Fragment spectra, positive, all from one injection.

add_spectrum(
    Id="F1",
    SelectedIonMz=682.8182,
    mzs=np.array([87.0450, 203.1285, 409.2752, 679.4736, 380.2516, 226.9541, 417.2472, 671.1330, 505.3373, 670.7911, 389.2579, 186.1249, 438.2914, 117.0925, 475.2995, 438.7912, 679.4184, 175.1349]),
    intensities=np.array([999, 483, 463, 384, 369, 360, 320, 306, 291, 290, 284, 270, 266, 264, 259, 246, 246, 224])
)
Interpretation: Fragments with one fitting formula: 117.0925 C6H13O2+, 87.0450 C4H7O2+. No confident formula. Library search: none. RT = 704 s

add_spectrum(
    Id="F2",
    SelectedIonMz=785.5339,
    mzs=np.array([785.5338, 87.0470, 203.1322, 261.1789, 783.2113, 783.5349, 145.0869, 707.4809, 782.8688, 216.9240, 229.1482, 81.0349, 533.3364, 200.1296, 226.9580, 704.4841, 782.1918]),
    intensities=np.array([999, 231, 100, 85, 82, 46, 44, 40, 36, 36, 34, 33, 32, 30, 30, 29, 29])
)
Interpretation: Fragments with one fitting formula: 145.0869 C7H13O3+, 81.0349 C5H5O+. No confident formula. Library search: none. RT = 616 s

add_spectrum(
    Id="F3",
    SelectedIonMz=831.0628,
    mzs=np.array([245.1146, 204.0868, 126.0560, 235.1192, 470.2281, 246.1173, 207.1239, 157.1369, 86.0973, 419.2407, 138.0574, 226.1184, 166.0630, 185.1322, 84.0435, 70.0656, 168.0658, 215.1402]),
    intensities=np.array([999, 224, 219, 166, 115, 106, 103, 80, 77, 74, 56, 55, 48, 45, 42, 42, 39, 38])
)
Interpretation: Fragments with one fitting formula: 126.0560 C6H8NO2+, 86.0973 C5H12N+. No confident formula. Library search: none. RT = 237 s

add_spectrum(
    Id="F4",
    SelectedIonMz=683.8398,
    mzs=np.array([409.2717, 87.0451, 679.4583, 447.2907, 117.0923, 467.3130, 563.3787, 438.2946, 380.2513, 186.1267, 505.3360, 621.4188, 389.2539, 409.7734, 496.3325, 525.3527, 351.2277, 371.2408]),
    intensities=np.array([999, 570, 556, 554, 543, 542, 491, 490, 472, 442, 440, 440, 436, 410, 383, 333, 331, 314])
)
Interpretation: Fragments with one fitting formula: 117.0923 C6H13O2+, 87.0451 C4H7O2+. No confident formula. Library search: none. RT = 711 s

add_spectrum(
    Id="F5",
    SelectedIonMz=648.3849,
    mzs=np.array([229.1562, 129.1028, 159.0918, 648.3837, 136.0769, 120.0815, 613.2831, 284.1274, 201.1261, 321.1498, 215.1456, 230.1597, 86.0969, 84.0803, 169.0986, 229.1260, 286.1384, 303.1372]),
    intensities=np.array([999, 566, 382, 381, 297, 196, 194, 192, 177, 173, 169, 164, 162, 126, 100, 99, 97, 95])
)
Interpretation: Fragments with one fitting formula: 159.0918 C10H11N2+, 136.0769 C8H10NO+, 120.0815 C8H10N+, 86.0969 C5H12N+, 84.0803 C5H10N+. Possible markers: 159.0918 (tryptophan immonium), 136.0769 (tyrosine immonium), 120.0815 (phenylalanine immonium). No confident formula. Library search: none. RT = 219 s

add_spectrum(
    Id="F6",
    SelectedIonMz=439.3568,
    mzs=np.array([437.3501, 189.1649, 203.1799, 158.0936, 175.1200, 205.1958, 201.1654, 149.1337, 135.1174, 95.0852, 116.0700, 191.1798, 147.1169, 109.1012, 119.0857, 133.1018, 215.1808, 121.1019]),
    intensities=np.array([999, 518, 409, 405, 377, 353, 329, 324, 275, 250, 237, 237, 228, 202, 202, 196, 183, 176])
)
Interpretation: The ion is C30H47O2+. Estimated probability 0.98. RT = 380 s.
Peak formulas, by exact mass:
  m/z 95.0852 C7H11+
  m/z 109.1012 C8H13+
  m/z 119.0857 C9H11+
  m/z 121.1019 C9H13+
  m/z 133.1018 C10H13+
  m/z 135.1174 C10H15+
  m/z 147.1169 C11H15+
  m/z 149.1337 C11H17+
  m/z 189.1649 C14H21+
  m/z 191.1798 C14H23+
  m/z 201.1654 C15H21+
  m/z 203.1799 C15H23+
  m/z 205.1958 C15H25+
  m/z 215.1808 C16H23+

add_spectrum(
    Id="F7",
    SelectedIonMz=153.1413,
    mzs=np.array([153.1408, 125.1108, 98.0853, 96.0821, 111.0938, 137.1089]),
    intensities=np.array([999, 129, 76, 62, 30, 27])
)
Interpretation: Losses from the precursor: C2H4 to 125.1108, C3H6 to 111.0938. Fragments with one fitting formula: 137.1089 C8H13N2+, 96.0821 C6H10N+. No confident formula. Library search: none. RT = 683 s

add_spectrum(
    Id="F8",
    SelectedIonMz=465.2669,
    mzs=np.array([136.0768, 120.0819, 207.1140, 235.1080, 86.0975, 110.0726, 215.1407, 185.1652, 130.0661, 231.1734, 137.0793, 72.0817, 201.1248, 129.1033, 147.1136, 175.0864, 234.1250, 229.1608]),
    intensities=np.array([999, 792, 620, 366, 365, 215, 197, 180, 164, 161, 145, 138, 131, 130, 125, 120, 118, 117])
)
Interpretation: Fragments with one fitting formula: 136.0768 C8H10NO+, 130.0661 C9H8N+, 129.1033 C6H13N2O+, 120.0819 C8H10N+, 86.0975 C5H12N+, 72.0817 C4H10N+. Possible markers: 136.0768 (tyrosine immonium), 130.0661 (indole methylene), 120.0819 (phenylalanine immonium). No confident formula. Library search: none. RT = 213 s

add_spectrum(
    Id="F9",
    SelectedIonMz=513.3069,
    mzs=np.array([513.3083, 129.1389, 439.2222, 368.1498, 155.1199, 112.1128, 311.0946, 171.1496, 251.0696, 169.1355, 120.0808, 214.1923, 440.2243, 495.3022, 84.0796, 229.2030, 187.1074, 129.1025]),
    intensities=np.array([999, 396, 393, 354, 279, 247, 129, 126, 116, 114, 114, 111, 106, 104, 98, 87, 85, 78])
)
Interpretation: Fragments with one fitting formula: 129.1389 C7H17N2+, 120.0808 C8H10N+, 112.1128 C7H14N+. Possible markers: 120.0808 (phenylalanine immonium). No confident formula. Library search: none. RT = 165 s

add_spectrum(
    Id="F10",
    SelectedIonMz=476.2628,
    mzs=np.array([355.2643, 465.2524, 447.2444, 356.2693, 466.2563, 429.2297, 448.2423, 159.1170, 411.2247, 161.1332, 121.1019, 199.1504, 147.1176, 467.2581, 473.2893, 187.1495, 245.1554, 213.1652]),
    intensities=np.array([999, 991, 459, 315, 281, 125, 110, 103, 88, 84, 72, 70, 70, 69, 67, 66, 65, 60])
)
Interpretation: Fragments with one fitting formula: 161.1332 C12H17+, 159.1170 C12H15+, 147.1176 C11H15+, 121.1019 C9H13+. No confident formula. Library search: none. RT = 333 s

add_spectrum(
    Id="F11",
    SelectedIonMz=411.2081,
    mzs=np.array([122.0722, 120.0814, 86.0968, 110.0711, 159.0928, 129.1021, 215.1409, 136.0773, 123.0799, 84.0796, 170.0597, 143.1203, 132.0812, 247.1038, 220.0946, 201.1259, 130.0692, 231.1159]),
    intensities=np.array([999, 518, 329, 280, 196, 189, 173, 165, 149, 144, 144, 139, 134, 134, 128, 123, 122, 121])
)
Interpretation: Fragments with one fitting formula: 136.0773 C8H10NO+, 132.0812 C9H10N+, 120.0814 C8H10N+, 110.0711 C5H8N3+, 86.0968 C5H12N+. Possible markers: 136.0773 (tyrosine immonium), 120.0814 (phenylalanine immonium), 110.0711 (histidine immonium). No confident formula. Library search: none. RT = 212 s

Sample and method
Organism: Mus musculus
Instrument: maXis
Study design: Mouse samples analysed by C18 reversed-phase LC-MS/MS in 96-well plate format as part of a SEED project.
Preparation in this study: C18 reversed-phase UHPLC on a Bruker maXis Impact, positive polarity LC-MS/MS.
Method: C18 reversed-phase UHPLC, positive mode, maXis Impact
Title: SEED - select analysis files
Tags: SEED
Repository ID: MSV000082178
